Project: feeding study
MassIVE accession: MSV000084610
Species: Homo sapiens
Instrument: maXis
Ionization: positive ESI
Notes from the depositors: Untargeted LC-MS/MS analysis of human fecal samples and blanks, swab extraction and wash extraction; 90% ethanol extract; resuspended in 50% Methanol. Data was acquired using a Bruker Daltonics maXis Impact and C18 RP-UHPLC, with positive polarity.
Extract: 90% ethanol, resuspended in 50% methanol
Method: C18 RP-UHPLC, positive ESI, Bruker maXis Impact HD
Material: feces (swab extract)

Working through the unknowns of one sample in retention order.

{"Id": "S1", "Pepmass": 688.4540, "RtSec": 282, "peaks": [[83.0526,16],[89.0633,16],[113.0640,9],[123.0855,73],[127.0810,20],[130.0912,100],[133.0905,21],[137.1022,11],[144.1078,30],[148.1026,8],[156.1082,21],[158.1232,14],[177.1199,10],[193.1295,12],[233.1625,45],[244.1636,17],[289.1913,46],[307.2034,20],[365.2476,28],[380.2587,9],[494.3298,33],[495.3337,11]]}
Ion formula probably C38H62N3O8+. This ion alone may not settle the call. Much of the strong signal is not assigned to this ion.

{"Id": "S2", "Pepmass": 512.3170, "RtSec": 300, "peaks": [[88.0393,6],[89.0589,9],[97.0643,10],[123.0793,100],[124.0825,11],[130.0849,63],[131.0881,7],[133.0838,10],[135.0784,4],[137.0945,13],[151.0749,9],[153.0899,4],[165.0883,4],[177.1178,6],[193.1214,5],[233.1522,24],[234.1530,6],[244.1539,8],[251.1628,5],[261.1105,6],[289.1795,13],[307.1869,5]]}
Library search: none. Formula: undetermined. Small ions: 89.0589 C4H9O2+, 88.0393 C3H6NO2+.

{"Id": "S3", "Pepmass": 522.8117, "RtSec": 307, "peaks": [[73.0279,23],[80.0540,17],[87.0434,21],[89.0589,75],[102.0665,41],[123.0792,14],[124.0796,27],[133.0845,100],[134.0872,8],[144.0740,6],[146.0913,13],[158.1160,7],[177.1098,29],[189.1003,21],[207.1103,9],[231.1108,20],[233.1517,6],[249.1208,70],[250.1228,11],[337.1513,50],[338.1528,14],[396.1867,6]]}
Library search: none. Formula: undetermined. Small ions: 89.0589 C4H9O2+, 87.0434 C4H7O2+, 73.0279 C3H5O2+. Commonly read as 89.0589 (polyethylene glycol unit), though other structures fit.
